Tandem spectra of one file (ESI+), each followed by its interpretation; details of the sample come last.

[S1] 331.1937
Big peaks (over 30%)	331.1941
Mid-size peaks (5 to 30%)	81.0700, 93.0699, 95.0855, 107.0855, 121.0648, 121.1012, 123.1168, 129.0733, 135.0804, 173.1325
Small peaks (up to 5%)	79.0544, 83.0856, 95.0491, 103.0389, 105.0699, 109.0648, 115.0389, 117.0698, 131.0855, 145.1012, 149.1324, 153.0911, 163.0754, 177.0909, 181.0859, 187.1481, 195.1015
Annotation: Ranked ion formulas (unconfirmed): C17H31O4S+, score 0.61. Top candidate: [M+H]+ of C17H30O4S. If C17H31O4S+: assigned ions: 195.1015 C11H15O3+, 187.1481 C14H19+, 181.0859 C10H13O3+, 177.0909 C11H13O2+, 173.1325 C13H17+, 163.0754 C10H11O2+, 153.0911 C9H13O2+, 149.1324 C11H17+, 145.1012 C11H13+, 135.0804 C9H11O+, 131.0855 C10H11+, 129.0733 C7H13S+, 123.1168 C9H15+, 121.1012 C9H13+, 121.0648 C8H9O+, 117.0698 C9H9+, 115.0389 C5H7O3+, 109.0648 C7H9O+, 107.0855 C8H11+, 105.0699 C8H9+, 103.0389 C4H7O3+, 95.0855 C7H11+, 95.0491 C6H7O+, 93.0699 C7H9+, 83.0856 C6H11+, 81.0700 C6H9+, 79.0544 C6H7+. Observed at 5.0 min.

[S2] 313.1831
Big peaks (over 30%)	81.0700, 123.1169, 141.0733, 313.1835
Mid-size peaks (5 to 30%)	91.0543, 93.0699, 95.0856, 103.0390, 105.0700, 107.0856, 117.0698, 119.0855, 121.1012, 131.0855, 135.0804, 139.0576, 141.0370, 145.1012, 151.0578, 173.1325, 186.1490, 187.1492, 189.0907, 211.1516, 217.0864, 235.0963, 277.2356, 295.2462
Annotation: Ranked ion formulas (unconfirmed): C17H29O3S+, score 0.51. If C17H29O3S+: main product ions: 211.1516 C13H23S+, 187.1492 C14H19+, 173.1325 C13H17+, 151.0578 C9H11S+, 145.1012 C11H13+, 141.0733 C8H13S+, 141.0370 C7H9OS+, 139.0576 C8H11S+, 135.0804 C9H11O+, 131.0855 C10H11+, 123.1169 C9H15+, 121.1012 C9H13+, 119.0855 C9H11+, 117.0698 C9H9+, 107.0856 C8H11+, 105.0700 C8H9+, 103.0390 C4H7O3+, 95.0856 C7H11+, 93.0699 C7H9+, 91.0543 C7H7+, 81.0700 C6H9+. Observed at 5.1 min.

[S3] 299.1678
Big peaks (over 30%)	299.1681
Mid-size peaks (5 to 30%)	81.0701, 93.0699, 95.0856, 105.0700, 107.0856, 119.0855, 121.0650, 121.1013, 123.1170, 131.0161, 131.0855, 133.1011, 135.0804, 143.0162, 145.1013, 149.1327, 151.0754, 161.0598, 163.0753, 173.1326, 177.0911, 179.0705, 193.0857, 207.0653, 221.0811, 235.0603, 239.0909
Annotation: Best ion formula, uncertain: C16H27O3S+. A better scan would help confirm this. Observed at 5.2 min.
Fragment ions: 299.1681 C16H27O3S+ precursor | 193.0857 C11H13O3+ | 179.0705 C10H11O3+ | 177.0911 C11H13O2+ | 173.1326 C13H17+ | 163.0753 C10H11O2+ | 161.0598 C10H9O2+ | 151.0754 C9H11O2+ | 149.1327 C11H17+ | 145.1013 C11H13+ | 143.0162 C6H7O2S+ | 135.0804 C9H11O+ | 133.1011 C10H13+ | 131.0855 C10H11+ | 131.0161 C5H7O2S+ | 123.1170 C9H15+ | 121.1013 C9H13+ | 121.0650 C8H9O+ | 119.0855 C9H11+ | 107.0856 C8H11+ | 105.0700 C8H9+ | 95.0856 C7H11+ | 93.0699 C7H9+ | 81.0701 C6H9+

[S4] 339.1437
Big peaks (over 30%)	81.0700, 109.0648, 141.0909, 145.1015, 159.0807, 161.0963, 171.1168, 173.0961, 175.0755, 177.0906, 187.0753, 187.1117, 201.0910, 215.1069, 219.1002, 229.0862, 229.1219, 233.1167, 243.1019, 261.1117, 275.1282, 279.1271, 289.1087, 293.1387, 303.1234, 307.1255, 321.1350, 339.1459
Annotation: C17H23O7+; most likely C17H22O7 as [M+H]+. No structure assigned. Observed at 5.2 min.
Fragment ions: 339.1459 C17H23O7+ precursor | 303.1234 C17H19O5+ | 293.1387 C16H21O5+ | 275.1282 C16H19O4+ | 261.1117 C15H17O4+ | 243.1019 C15H15O3+ | 233.1167 C14H17O3+ | 229.1219 C15H17O2+ | 229.0862 C14H13O3+ | 215.1069 C14H15O2+ | 201.0910 C13H13O2+ | 187.1117 C13H15O+ | 187.0753 C12H11O2+ | 177.0906 C11H13O2+ | 175.0755 C11H11O2+ | 173.0961 C12H13O+ | 171.1168 C13H15+ | 161.0963 C11H13O+ | 159.0807 C11H11O+ | 145.1015 C11H13+ | 141.0909 C8H13O2+ | 109.0648 C7H9O+ | 81.0700 C6H9+

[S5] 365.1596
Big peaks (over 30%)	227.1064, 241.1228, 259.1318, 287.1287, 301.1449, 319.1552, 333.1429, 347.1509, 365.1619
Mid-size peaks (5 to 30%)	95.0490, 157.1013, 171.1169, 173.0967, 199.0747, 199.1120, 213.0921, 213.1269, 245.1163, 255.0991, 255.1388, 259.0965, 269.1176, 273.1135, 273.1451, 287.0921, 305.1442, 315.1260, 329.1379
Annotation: C19H25O7+; most likely C19H24O7 as [M+H]+. No structure assigned. Observed at 5.3 min.
Fragment ions: 365.1619 C19H25O7+ precursor | 329.1379 C19H21O5+ | 319.1552 C18H23O5+ | 301.1449 C18H21O4+ | 287.1287 C17H19O4+ | 287.0921 C16H15O5+ | 273.1135 C16H17O4+ | 269.1176 C17H17O3+ | 259.0965 C15H15O4+ | 255.1388 C17H19O2+ | 245.1163 C15H17O3+ | 241.1228 C16H17O2+ | 227.1064 C15H15O2+ | 213.1269 C15H17O+ | 213.0921 C14H13O2+ | 199.1120 C14H15O+ | 199.0747 C13H11O2+ | 173.0967 C12H13O+ | 171.1169 C13H15+ | 157.1013 C12H13+ | 95.0490 C6H7O+

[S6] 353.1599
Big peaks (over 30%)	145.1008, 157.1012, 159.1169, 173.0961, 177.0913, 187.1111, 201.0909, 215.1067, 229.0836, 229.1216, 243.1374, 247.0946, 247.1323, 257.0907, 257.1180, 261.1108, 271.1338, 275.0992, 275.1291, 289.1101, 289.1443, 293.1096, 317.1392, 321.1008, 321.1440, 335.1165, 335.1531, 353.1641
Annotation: C18H25O7+; most likely C18H24O7 as [M+H]+. No structure assigned. Observed at 5.3 min.
Fragment ions: 317.1392 C18H21O5+ | 289.1443 C17H21O4+ | 275.1291 C16H19O4+ | 271.1338 C17H19O3+ | 257.1180 C16H17O3+ | 247.1323 C15H19O3+ | 243.1374 C16H19O2+ | 229.1216 C15H17O2+ | 215.1067 C14H15O2+ | 201.0909 C13H13O2+ | 187.1111 C13H15O+ | 177.0913 C11H13O2+ | 173.0961 C12H13O+ | 159.1169 C12H15+ | 157.1012 C12H13+ | 145.1008 C11H13+

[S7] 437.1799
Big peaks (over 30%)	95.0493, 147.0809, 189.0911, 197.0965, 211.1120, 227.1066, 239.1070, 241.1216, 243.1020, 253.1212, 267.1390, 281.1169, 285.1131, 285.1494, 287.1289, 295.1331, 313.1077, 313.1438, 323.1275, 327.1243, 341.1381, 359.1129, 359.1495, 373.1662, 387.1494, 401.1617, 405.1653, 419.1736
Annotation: C22H29O9+; most likely C22H28O9 as [M+H]+. No structure assigned. Observed at 5.4 min.
Fragment ions: 373.1662 C21H25O6+ | 359.1495 C20H23O6+ | 359.1129 C19H19O7+ | 341.1381 C20H21O5+ | 327.1243 C19H19O5+ | 323.1275 C20H19O4+ | 313.1438 C19H21O4+ | 295.1331 C19H19O3+ | 287.1289 C17H19O4+ | 285.1494 C18H21O3+ | 285.1131 C17H17O4+ | 267.1390 C18H19O2+ | 243.1020 C15H15O3+ | 241.1216 C16H17O2+ | 239.1070 C16H15O2+ | 227.1066 C15H15O2+ | 211.1120 C15H15O+ | 197.0965 C14H13O+ | 189.0911 C12H13O2+ | 147.0809 C10H11O+ | 95.0493 C6H7O+

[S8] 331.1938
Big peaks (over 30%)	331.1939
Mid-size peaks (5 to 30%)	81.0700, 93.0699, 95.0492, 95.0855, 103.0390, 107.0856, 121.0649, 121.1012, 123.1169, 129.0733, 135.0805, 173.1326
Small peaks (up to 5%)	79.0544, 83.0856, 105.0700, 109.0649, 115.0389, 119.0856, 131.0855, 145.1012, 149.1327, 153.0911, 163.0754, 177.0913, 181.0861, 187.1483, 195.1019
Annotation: Ranked ion formulas (unconfirmed): C17H31O4S+, score 0.59. Top candidate: [M+H]+ of C17H30O4S. If C17H31O4S+: main product ions: 195.1019 C11H15O3+, 187.1483 C14H19+, 181.0861 C10H13O3+, 177.0913 C11H13O2+, 173.1326 C13H17+, 163.0754 C10H11O2+, 153.0911 C9H13O2+, 149.1327 C11H17+, 145.1012 C11H13+, 135.0805 C9H11O+, 131.0855 C10H11+, 129.0733 C7H13S+, 123.1169 C9H15+, 121.1012 C9H13+, 121.0649 C8H9O+, 119.0856 C9H11+, 115.0389 C5H7O3+, 109.0649 C7H9O+, 107.0856 C8H11+, 105.0700 C8H9+, 103.0390 C4H7O3+, 95.0855 C7H11+, 95.0492 C6H7O+, 93.0699 C7H9+, 83.0856 C6H11+, 81.0700 C6H9+, 79.0544 C6H7+. Observed at 5.5 min.

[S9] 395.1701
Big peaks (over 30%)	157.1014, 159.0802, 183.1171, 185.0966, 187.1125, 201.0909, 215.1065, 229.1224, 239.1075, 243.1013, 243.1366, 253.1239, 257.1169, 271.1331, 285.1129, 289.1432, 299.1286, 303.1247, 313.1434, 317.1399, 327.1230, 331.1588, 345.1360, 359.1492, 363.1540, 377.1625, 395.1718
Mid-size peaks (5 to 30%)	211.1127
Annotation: C20H27O8+; most likely C20H26O8 as [M+H]+. No structure assigned. Observed at 5.5 min.
Fragment ions: 395.1718 C20H27O8+ precursor | 359.1492 C20H23O6+ | 327.1230 C19H19O5+ | 317.1399 C18H21O5+ | 313.1434 C19H21O4+ | 299.1286 C18H19O4+ | 289.1432 C17H21O4+ | 285.1129 C17H17O4+ | 271.1331 C17H19O3+ | 257.1169 C16H17O3+ | 243.1013 C15H15O3+ | 229.1224 C15H17O2+ | 215.1065 C14H15O2+ | 211.1127 C15H15O+ | 201.0909 C13H13O2+ | 187.1125 C13H15O+ | 185.0966 C13H13O+ | 183.1171 C14H15+ | 159.0802 C11H11O+ | 157.1014 C12H13+

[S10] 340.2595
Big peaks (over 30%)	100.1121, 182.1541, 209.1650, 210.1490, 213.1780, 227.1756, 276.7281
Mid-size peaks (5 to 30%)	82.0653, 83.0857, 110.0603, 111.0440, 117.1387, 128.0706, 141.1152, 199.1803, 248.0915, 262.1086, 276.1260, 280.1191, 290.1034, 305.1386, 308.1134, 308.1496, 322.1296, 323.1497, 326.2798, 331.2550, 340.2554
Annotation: Best ion formula, uncertain: C18H34N3O3+. Observed at 5.5 min.
Fragment ions: 227.1756 C12H23N2O2+ | 210.1490 C12H20NO2+ | 209.1650 C12H21N2O+ | 199.1803 C11H23N2O+ | 182.1541 C11H20NO+ | 128.0706 C6H10NO2+ | 117.1387 C6H17N2+ | 111.0440 C6H7O2+ | 110.0603 C6H8NO+ | 100.1121 C6H14N+ | 83.0857 C6H11+ | 82.0653 C5H8N+

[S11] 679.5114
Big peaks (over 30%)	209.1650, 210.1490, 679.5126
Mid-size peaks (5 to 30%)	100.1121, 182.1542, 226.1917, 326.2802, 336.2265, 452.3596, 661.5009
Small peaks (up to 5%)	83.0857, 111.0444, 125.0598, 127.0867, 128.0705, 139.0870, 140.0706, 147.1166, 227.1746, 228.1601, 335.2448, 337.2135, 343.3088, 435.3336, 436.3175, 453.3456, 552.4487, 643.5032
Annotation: Tentatively O=C1CCCCC(=O)NCCCCCCNC(=O)CCCCC(=O)NCCCCCCNC(=O)CCCCC(=O)NCCCCCCN1 or a related isomer (C36H66N6O6, [M+H]+). Likely class: Lactams. Observed at 5.5 min.
Fragment ions: 679.5126 C36H67N6O6+ precursor | 661.5009 C36H65N6O5+ | 552.4487 C30H58N5O4+ | 452.3596 C24H46N5O3+ | 436.3175 C24H42N3O4+ | 435.3336 C24H43N4O3+ | 335.2448 C18H31N4O2+ | 326.2802 C18H36N3O2+ | 228.1601 C12H22NO3+ | 226.1917 C12H24N3O+ | 210.1490 C12H20NO2+ | 209.1650 C12H21N2O+ | 182.1542 C11H20NO+ | 140.0706 C7H10NO2+ | 139.0870 C7H11N2O+ | 128.0705 C6H10NO2+ | 127.0867 C6H11N2O+ | 111.0444 C6H7O2+ | 100.1121 C6H14N+ | 83.0857 C6H11+
Chance of each structure for C36H66N6O6 [M+H]+: O=C1CCCCC(=O)NCCCCCCNC(=O)CCCCC(=O)NCCCCCCNC(=O)CCCCC(=O)NCCCCCCN1: 0.35 | other: 0.65

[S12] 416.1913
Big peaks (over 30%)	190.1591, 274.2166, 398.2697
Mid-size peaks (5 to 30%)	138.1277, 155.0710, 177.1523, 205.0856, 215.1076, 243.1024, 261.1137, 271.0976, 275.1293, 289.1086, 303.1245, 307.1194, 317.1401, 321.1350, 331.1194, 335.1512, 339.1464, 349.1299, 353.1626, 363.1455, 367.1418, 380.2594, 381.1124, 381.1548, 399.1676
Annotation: The ion is C19H30NO9+. Observed at 5.5 min.

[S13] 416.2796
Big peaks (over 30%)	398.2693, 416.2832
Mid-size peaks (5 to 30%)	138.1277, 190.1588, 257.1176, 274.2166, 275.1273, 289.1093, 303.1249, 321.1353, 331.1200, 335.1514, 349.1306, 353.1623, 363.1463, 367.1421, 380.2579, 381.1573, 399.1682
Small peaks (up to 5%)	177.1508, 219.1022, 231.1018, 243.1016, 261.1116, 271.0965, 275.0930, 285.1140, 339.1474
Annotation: Ranked ion formulas (unconfirmed): C25H38NO4+, score 0.81. Top candidate: [M+H]+ of C25H37NO4. If C25H38NO4+: fragments: 398.2693 C25H36NO3+, 380.2579 C25H34NO2+, 275.1273 C16H19O4+, 274.2166 C18H28NO+, 261.1116 C15H17O4+, 257.1176 C16H17O3+, 243.1016 C15H15O3+, 231.1018 C14H15O3+, 219.1022 C13H15O3+, 190.1588 C13H20N+, 138.1277 C9H16N+. Losses from the precursor: H2O to 398.2693, 2 H2O to 380.2579. Observed at 5.5 min.

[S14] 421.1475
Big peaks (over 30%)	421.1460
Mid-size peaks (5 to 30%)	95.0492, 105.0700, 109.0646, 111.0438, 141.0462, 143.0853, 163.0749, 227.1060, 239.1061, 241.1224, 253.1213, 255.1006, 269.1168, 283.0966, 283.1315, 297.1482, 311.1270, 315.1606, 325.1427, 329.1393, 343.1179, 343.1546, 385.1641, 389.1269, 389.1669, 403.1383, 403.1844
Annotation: Best ion formula, uncertain: C19H26NaO9+. Observed at 5.6 min.
Fragment ions: 421.1460 C19H26NaO9+ precursor | 403.1383 C19H24NaO8+ | 343.1179 C19H19O6+ | 329.1393 C19H21O5+ | 325.1427 C18H22NaO4+ | 311.1270 C17H20NaO4+ | 283.1315 C16H20NaO3+ | 283.0966 C17H15O4+ | 269.1168 C17H17O3+ | 255.1006 C16H15O3+ | 253.1213 C17H17O2+ | 241.1224 C16H17O2+ | 239.1061 C16H15O2+ | 227.1060 C15H15O2+ | 163.0749 C10H11O2+ | 143.0853 C11H11+ | 111.0438 C6H7O2+ | 109.0646 C7H9O+ | 105.0700 C8H9+ | 95.0492 C6H7O+

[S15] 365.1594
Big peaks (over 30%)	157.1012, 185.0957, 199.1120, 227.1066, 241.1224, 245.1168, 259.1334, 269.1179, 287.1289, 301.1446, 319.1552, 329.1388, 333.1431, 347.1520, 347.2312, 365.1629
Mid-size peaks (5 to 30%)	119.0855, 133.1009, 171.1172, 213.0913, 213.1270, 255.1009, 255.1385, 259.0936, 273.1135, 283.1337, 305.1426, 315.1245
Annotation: C19H25O7+; most likely C19H24O7 as [M+H]+. No structure assigned. Observed at 5.7 min.
Fragment ions: 365.1629 C19H25O7+ precursor | 329.1388 C19H21O5+ | 319.1552 C18H23O5+ | 301.1446 C18H21O4+ | 287.1289 C17H19O4+ | 283.1337 C18H19O3+ | 273.1135 C16H17O4+ | 269.1179 C17H17O3+ | 259.1334 C16H19O3+ | 255.1385 C17H19O2+ | 255.1009 C16H15O3+ | 245.1168 C15H17O3+ | 241.1224 C16H17O2+ | 227.1066 C15H15O2+ | 213.1270 C15H17O+ | 213.0913 C14H13O2+ | 199.1120 C14H15O+ | 185.0957 C13H13O+ | 171.1172 C13H15+ | 157.1012 C12H13+ | 133.1009 C10H13+ | 119.0855 C9H11+

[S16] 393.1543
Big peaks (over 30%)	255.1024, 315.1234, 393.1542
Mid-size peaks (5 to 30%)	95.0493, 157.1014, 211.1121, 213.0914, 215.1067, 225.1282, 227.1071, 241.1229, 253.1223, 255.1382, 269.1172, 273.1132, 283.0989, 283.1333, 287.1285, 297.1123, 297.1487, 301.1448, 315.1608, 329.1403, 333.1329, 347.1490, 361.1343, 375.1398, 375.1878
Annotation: C20H25O8+; most likely C20H24O8 as [M+H]+. No structure assigned. Observed at 5.7 min.
Fragment ions: 393.1542 C20H25O8+ precursor | 347.1490 C19H23O6+ | 333.1329 C18H21O6+ | 315.1608 C19H23O4+ | 315.1234 C18H19O5+ | 301.1448 C18H21O4+ | 297.1487 C19H21O3+ | 297.1123 C18H17O4+ | 287.1285 C17H19O4+ | 283.1333 C18H19O3+ | 273.1132 C16H17O4+ | 269.1172 C17H17O3+ | 255.1382 C17H19O2+ | 255.1024 C16H15O3+ | 253.1223 C17H17O2+ | 241.1229 C16H17O2+ | 227.1071 C15H15O2+ | 225.1282 C16H17O+ | 215.1067 C14H15O2+ | 213.0914 C14H13O2+ | 211.1121 C15H15O+ | 157.1014 C12H13+ | 95.0493 C6H7O+

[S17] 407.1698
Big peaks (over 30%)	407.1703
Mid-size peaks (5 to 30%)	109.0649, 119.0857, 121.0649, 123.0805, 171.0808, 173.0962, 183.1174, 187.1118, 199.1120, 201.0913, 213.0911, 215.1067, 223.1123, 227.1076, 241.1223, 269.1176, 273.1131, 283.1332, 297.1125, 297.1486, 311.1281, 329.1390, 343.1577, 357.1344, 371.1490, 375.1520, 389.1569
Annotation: C21H27O8+; most likely C21H26O8 as [M+H]+. No structure assigned. Observed at 5.8 min.
Fragment ions: 407.1703 C21H27O8+ precursor | 371.1490 C21H23O6+ | 357.1344 C20H21O6+ | 329.1390 C19H21O5+ | 311.1281 C19H19O4+ | 297.1486 C19H21O3+ | 297.1125 C18H17O4+ | 283.1332 C18H19O3+ | 273.1131 C16H17O4+ | 269.1176 C17H17O3+ | 241.1223 C16H17O2+ | 227.1076 C15H15O2+ | 223.1123 C16H15O+ | 215.1067 C14H15O2+ | 213.0911 C14H13O2+ | 201.0913 C13H13O2+ | 199.1120 C14H15O+ | 187.1118 C13H15O+ | 183.1174 C14H15+ | 173.0962 C12H13O+ | 171.0808 C12H11O+ | 123.0805 C8H11O+ | 121.0649 C8H9O+ | 119.0857 C9H11+ | 109.0649 C7H9O+
Chance of each structure for C21H26O8 [M+H]+: Ailantinol A, COC(=O)C(C)C1CC(=O)OC2CC3C(C)=CC(=O)C(O)C3(C)C3C(=O)OCC213: 0.15 | other: 0.85

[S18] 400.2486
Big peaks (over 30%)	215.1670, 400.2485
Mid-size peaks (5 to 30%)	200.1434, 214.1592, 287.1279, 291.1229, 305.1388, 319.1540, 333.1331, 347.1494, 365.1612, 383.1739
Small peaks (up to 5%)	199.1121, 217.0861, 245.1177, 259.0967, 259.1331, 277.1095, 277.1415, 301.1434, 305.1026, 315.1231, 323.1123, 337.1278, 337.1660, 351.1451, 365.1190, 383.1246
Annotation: Best ion formula, uncertain: C24H34NO4+. A better scan would help confirm this. Observed at 5.8 min.

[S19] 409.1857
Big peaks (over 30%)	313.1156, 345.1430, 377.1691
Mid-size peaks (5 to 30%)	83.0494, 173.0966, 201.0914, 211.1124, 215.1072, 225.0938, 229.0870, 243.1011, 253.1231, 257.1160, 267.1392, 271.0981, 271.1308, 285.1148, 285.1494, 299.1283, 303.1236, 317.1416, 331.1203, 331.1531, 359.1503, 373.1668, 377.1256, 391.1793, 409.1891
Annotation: C21H29O8+; most likely C21H28O8 as [M+H]+. No structure assigned. Observed at 5.9 min.

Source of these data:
Source given for the study: environmental samples
MS platform: Q Exactive
Study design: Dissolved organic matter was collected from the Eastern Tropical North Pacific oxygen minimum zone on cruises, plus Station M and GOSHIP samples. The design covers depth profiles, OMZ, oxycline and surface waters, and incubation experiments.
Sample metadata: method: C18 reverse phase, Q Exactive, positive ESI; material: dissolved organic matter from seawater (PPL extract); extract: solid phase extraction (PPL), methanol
Title: Lab ETNP 2017 and 2018
